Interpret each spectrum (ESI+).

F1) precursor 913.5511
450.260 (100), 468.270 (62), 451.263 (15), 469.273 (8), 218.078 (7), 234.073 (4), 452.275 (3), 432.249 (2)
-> Tentative composition C52H78N2NaO10+. tR 388 s.
Peaks: 218.078: C10H13NNaO3+; 450.260: C26H37NNaO4+; 468.270: C26H39NNaO5+

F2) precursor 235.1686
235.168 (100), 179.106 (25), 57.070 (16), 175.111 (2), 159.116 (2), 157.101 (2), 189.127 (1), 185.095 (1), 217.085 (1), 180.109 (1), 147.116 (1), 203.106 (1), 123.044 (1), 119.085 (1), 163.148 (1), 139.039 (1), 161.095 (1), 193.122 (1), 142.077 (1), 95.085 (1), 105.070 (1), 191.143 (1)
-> Likely 3,5-Ditert-butyl-4-hydroxybenzaldehyde, CC(C)(C)c1cc(C=O)cc(C(C)(C)C)c1O (C15H22O2, [M+H]+). tR 389 s.
Peaks: 57.070: C4H9+ (*C(C)(C)C); 119.085: C9H11+; 123.044: C7H7O2+; 147.116: C11H15+ loss of C4H8O2; 157.101: C12H13+ loss of C3H10O2; 159.116: C12H15+ loss of C3H8O2; 161.095: C11H13O+ loss of C4H10O; 163.148: C12H19+ loss of C3H4O2; 175.111: C12H15O+ loss of C3H8O; 179.106: C11H15O2+ (*c1cc(C=O)cc(C(C)(C)C)c1O); 189.127: C13H17O+ loss of C2H6O; 235.168: C15H23O2+ precursor
Ranked candidates for C15H22O2 [M+H]+: 3,5-Ditert-butyl-4-hydroxybenzaldehyde, CC(C)(C)c1cc(C=O)cc(C(C)(C)C)c1O: 84%; 3,5-Di-tert-butylsalicylaldehyde, CC(C)(C)c1cc(C=O)c(O)c(C(C)(C)C)c1: 6%; other: 10%

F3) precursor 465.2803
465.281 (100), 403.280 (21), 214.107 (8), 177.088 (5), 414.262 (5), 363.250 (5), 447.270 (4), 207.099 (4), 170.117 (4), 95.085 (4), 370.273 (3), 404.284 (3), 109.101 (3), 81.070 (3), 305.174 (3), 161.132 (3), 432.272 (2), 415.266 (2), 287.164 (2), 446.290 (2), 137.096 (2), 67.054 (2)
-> Ion C24H42NaO7+, likely [M+Na]+ of C24H42O7; structure open. This scan alone may not settle the call. tR 389 s.
Peaks: 67.054: C5H7+; 81.070: C6H9+; 95.085: C7H11+; 109.101: C8H13+; 137.096: C9H13O+; 161.132: C12H17+; 177.088: C9H14NaO2+; 207.099: C10H16NaO3+; 363.250: C20H36NaO4+; 403.280: C23H40NaO4+ loss of CH2O3; 447.270: C24H40NaO6+ loss of H2O; 465.281: C24H42NaO7+ precursor

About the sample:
Species: Alternaria
MS platform: Q Exactive
Preparation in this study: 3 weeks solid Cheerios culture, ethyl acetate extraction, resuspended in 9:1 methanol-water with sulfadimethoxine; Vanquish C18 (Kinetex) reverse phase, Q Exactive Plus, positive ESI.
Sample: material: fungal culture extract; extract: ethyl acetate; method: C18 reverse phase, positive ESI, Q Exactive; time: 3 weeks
Data set: Chemical and Genetic Fungal Diversity
